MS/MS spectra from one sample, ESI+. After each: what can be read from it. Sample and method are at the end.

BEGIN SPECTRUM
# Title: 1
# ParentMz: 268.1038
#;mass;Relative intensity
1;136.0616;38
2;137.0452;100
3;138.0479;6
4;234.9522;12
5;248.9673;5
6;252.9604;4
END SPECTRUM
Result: Tentatively Adenosine, Nc1ncnc2c1ncn2C1OC(CO)C(O)C1O (C10H13N5O4, [M+H]+). Likely class: Purine nucleosides. Confidence 0.59. Retention 0.4 min.
Candidates for C10H13N5O4 [M+H]+, with the chance of each: Adenosine, Nc1ncnc2c1ncn2C1OC(CO)C(O)C1O 59%; NC1(n2cnc3c(=O)[nH]cnc32)OC(CO)CC1O 3%; Nc1nncc2c1ncn2C1OC(CO)C(O)C1O 3%; 2-(6-aminopurin-9-yl)-5-methoxyoxolane-3,4-diol, COC1OC(n2cnc3c(N)ncnc32)C(O)C1O 3%; none of these 32%
Peak assignments: 136.0616: C5H6N5+ (loss of C5H8O4); 137.0452: C5H5N4O+ (loss of C5H9NO3)

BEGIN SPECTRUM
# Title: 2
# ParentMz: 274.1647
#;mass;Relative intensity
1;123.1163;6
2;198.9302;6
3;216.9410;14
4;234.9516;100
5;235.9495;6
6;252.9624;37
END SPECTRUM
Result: Likely inorganic or metal-containing ion. Confidence 0.80. Retention 3.2 min.

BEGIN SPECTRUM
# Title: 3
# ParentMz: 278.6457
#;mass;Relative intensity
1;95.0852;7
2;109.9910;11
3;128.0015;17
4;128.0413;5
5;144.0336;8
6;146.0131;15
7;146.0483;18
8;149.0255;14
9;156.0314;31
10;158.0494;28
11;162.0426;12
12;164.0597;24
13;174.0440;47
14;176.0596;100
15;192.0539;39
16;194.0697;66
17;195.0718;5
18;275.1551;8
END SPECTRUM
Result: No confident match or formula. Retention 6.8 min.

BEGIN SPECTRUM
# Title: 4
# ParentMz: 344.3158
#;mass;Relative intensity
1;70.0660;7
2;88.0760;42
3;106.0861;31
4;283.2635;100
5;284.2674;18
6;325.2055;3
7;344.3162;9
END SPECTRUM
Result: Tentatively N,N-bis(2-hydroxyethyl)hexadecanamide, CCCCCCCCCCCCCCCC(=O)N(CCO)CCO or a related isomer (C20H41NO3, [M+H]+). Confidence 0.51. Retention 6.7 min.
Candidates for C20H41NO3 [M+H]+, with the chance of each: N,N-bis(2-hydroxyethyl)hexadecanamide, CCCCCCCCCCCCCCCC(=O)N(CCO)CCO 23%; 2-(2-hydroxyethylamino)ethyl hexadecanoate, CCCCCCCCCCCCCCCC(=O)OCCNCCO (in silico) 5%; none of these 72%
Peak assignments: 88.0760: C4H10NO+; 106.0861: C4H12NO2+; 283.2635: C18H35O2+ (loss of C2H7NO); 344.3162: precursor

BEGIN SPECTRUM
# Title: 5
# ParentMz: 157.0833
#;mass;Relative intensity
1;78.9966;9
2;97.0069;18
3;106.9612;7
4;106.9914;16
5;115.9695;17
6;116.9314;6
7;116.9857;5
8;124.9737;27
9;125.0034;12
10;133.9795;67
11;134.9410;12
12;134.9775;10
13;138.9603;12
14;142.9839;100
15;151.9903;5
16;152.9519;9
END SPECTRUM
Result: Tentative composition C6H14NaO3+. The call may need more than this one scan. Some main peaks are unassigned, so the spectrum may be mixed. Retention 1.8 min.

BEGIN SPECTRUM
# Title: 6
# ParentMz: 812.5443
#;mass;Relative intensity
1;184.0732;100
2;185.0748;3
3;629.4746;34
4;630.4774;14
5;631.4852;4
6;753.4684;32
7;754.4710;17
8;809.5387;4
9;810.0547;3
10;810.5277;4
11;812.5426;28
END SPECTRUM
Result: Tentative composition C42H80NNaO10P+. Confidence 0.62. Retention 8.5 min.
Peak assignments: 753.4684: C39H71NaO10P+ (loss of C3H9N); 754.4710: C39H72NaO10P+•; 812.5426: precursor

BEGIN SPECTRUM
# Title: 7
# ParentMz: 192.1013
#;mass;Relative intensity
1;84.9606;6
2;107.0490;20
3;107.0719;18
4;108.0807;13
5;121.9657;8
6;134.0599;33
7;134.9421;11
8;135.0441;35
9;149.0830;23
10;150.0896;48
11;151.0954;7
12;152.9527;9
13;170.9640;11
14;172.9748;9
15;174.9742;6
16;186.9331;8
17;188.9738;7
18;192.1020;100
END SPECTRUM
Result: Tentative composition C11H14NO2+. The call may need more than this one scan. Retention 2.5 min.

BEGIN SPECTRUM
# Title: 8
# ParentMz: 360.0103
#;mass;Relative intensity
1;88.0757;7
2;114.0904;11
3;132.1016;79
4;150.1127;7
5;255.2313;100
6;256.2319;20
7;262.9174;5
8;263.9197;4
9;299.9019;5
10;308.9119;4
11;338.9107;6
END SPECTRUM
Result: Small ions: 150.1127 C6H16NO3+, 88.0757 C4H10NO+. Retention 6.0 min.

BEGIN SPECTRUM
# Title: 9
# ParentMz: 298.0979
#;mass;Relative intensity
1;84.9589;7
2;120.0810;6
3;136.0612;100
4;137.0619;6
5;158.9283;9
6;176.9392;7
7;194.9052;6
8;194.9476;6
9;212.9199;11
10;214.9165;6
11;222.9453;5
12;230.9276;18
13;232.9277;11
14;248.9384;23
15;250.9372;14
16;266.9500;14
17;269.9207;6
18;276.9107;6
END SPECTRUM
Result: Tentatively 5'-methylthioadenosine, CSCC1OC(n2cnc3c(N)ncnc32)C(O)C1O or a related isomer (C11H15N5O3S, [M+H]+). This scan alone may not settle the call. Confidence 0.57. Retention 1.0 min.
Candidates for C11H15N5O3S [M+H]+, with the chance of each: 5'-methylthioadenosine, CSCC1OC(n2cnc3c(N)ncnc32)C(O)C1O 28%; none of these 72%
Peak assignments: 120.0810: C8H10N+ (loss of C3H6N4O3S); 136.0612: C5H6N5+ (loss of C6H10O3S)

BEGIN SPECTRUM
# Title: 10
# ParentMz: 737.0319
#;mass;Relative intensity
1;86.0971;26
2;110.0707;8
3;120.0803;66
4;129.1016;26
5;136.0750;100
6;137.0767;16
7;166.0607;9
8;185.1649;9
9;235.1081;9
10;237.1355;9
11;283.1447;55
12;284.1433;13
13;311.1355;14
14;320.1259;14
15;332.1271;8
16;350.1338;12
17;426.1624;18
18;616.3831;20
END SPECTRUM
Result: Small ions: 120.0803 C8H10N+, 110.0707 C5H8N3+, 86.0971 C5H12N+. Commonly read as 120.0803 (phenylalanine immonium), 86.0971 (leucine or isoleucine immonium), though other structures fit. Retention 3.8 min.

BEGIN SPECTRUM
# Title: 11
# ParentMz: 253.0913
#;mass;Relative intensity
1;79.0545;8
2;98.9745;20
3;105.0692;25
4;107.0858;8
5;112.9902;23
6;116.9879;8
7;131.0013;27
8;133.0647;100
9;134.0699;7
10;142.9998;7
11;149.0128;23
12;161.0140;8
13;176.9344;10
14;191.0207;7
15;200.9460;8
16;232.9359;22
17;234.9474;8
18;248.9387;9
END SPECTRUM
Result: Small ions: 107.0858 C8H11+, 79.0545 C6H7+. Retention 5.6 min.

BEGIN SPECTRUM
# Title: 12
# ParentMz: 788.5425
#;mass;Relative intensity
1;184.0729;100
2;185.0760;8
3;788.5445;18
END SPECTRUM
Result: Probably PS 36:2, C42H78NO10P, as [M+H]+. Confidence 0.84. Retention 8.7 min.
Peak assignments: 184.0729: C5H15NO4P+; 788.5445: precursor

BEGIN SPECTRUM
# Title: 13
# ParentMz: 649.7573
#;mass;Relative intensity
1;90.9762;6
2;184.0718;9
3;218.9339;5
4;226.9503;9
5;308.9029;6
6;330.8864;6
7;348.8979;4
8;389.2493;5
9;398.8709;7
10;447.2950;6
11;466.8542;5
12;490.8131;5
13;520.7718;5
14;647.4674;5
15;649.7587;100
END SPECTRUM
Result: Likely inorganic or metal-containing ion. Confidence 0.65. Retention 9.2 min.

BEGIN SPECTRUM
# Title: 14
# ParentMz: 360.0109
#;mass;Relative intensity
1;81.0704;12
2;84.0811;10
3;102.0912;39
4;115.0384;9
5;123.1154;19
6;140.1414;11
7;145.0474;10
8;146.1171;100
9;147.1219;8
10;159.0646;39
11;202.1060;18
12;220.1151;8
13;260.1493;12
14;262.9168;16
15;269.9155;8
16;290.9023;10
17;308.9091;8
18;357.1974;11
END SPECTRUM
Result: Small ions: 115.0384 C5H7O3+, 102.0912 C5H12NO+, 84.0811 C5H10N+, 81.0704 C6H9+. Retention 2.8 min.

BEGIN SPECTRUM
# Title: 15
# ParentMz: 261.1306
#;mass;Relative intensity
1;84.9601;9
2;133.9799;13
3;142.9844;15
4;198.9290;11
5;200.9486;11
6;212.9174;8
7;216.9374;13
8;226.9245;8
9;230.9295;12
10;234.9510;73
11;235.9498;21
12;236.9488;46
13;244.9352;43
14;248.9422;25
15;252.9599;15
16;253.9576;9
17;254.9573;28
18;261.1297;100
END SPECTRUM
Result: Likely inorganic or metal-containing ion. Confidence 0.80. Retention 1.0 min.

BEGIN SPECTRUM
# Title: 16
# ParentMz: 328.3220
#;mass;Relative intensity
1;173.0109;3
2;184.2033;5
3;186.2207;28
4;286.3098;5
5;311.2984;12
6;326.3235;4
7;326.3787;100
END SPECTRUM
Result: Tentative composition C20H42NO2+. Some main peaks are unassigned, so the spectrum may be mixed. Retention 7.4 min.

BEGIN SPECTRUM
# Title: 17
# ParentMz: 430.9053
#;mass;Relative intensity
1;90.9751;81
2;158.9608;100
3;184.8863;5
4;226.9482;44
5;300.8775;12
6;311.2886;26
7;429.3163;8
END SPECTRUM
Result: Likely inorganic or metal-containing ion. Confidence 0.80. Retention 9.6 min.

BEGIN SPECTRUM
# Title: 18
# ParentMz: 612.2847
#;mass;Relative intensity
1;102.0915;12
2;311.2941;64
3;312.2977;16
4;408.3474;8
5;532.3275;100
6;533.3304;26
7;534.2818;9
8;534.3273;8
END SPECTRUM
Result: Neutral losses: SO3 to 532.3275. Small ions: 102.0915 C5H12NO+. Retention 7.6 min.

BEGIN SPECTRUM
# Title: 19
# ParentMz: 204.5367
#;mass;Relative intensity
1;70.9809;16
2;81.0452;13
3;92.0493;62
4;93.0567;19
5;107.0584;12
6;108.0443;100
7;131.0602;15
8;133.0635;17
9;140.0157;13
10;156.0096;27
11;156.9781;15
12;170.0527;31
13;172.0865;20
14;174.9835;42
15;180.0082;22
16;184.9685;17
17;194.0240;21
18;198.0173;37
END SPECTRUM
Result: Not annotated. Retention 3.9 min.

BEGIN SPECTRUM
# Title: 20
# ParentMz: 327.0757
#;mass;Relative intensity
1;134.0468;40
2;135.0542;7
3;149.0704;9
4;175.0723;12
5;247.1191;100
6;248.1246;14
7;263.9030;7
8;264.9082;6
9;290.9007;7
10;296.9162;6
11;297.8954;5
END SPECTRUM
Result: Tentative composition C12H15N4O5S+. Confidence 0.68. Retention 1.6 min.
Peak assignments: 134.0468: C7H6N2O+•; 135.0542: C7H7N2O+ (loss of C5H8N2O4S); 149.0704: C8H9N2O+ (loss of C4H6N2O4S); 247.1191: C12H15N4O2+ (loss of SO3)

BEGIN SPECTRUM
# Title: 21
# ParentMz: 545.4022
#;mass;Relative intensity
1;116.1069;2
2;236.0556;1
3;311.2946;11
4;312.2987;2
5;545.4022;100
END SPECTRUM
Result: Tentatively CCCCCCCCCCCCCCOCCOCCOCCOCCOCCOCCOCCO or a related isomer (C28H58O8, [M+Na]+). This ion alone may not settle the call. Confidence 0.50. Retention 7.9 min.
Peak assignments: 311.2946: C20H39O2+; 545.4022: precursor

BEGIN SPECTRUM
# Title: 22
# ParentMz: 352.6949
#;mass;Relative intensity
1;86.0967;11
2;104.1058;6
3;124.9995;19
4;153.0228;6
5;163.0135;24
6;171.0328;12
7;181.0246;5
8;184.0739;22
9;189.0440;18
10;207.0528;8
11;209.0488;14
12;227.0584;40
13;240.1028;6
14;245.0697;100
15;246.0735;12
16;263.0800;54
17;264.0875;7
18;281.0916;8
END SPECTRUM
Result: Small ions: 104.1058 C5H14NO+, 86.0967 C5H12N+. Retention 7.0 min.

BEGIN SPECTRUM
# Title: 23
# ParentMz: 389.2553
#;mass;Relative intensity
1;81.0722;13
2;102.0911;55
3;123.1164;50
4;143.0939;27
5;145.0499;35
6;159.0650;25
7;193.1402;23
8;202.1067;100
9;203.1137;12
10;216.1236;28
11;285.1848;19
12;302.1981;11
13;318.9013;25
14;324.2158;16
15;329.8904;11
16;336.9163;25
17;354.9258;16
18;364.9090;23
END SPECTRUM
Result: Small ions: 123.1164 C9H15+. Retention 3.2 min.

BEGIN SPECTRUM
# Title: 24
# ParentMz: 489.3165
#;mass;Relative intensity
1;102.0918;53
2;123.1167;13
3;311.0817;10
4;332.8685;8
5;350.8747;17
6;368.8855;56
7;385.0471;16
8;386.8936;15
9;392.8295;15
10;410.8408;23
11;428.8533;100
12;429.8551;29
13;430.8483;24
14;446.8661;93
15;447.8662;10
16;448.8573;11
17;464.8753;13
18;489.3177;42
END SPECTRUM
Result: Small ions: 123.1167 C9H15+, 102.0918 C5H12NO+. Retention 3.8 min.

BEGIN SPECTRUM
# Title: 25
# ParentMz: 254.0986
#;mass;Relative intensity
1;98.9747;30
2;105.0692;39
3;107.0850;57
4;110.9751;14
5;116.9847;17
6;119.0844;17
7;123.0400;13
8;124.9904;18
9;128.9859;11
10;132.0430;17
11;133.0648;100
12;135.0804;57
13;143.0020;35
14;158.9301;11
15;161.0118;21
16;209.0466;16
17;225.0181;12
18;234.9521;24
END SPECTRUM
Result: Unknown. Retention 5.7 min.

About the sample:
Sample origin: Mus musculus
Instrument: impact
Preparation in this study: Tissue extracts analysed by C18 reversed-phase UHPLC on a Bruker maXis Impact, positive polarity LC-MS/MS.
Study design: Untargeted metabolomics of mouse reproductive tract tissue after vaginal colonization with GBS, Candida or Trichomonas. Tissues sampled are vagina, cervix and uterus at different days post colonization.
Run details: method: C18 RP-UHPLC positive maXis Impact; treatment: Candida colonization; material: vagina
Repository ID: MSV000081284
